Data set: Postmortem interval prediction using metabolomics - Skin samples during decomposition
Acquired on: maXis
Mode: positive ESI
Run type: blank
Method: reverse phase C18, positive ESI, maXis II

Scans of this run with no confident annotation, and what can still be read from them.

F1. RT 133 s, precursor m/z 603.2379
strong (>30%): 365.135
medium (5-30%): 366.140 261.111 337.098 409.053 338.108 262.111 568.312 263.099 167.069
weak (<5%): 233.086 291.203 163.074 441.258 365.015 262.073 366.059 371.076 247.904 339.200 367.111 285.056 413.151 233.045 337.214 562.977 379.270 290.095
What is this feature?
Formula candidates: C26H39N2O14+ (89% of fragment height).

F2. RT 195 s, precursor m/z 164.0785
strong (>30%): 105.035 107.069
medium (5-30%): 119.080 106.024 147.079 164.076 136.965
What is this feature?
Ion formula probably C10H11O2+. What was isolated is the M+1 isotope of that ion.

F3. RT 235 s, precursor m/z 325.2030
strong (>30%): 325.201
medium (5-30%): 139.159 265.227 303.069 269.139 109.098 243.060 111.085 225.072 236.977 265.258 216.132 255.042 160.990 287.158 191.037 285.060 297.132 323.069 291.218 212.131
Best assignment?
Ion formula probably C18H29O5+. A better scan would help confirm this. Much of the strong signal is not assigned to this ion.

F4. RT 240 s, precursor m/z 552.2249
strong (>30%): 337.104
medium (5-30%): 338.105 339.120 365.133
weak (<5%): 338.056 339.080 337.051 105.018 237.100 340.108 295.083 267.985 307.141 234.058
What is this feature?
Ion formula probably C28H31FN5O6+. Estimated probability 0.57.
Assigned peaks: 337.104 = C20H17O5+

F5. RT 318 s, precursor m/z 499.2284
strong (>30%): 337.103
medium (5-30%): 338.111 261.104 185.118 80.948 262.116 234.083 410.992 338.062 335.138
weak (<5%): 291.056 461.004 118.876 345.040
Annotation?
Ion formula probably C26H36NaO8+. Another ion of the same compound would help confirm this. Estimated probability 0.63.
Assigned peaks: 185.118 = C10H17O3+; 337.103 = C18H18NaO5+ (loss of C8H18O3)

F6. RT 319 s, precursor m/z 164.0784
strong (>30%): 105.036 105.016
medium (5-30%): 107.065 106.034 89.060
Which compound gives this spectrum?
Composition C10H11O2+; not identified further. What was isolated is the M+1 isotope of that ion.

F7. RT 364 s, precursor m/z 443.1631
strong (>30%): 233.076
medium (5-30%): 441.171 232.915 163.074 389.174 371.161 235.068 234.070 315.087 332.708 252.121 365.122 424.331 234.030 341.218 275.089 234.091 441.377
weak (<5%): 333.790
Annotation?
Ion formula probably C22H28NaO8+. Another ion of the same compound would help confirm this. Estimated probability 0.54.
Assigned peaks: 233.076 = C11H14NaO4+

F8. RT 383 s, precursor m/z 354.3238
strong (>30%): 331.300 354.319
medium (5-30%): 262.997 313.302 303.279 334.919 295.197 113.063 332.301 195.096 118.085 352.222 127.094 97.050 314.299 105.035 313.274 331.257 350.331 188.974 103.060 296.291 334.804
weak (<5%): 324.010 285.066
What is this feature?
Low-mass fragments fit 118.085 C5H12NO2+, 97.050 C3H5N4+.
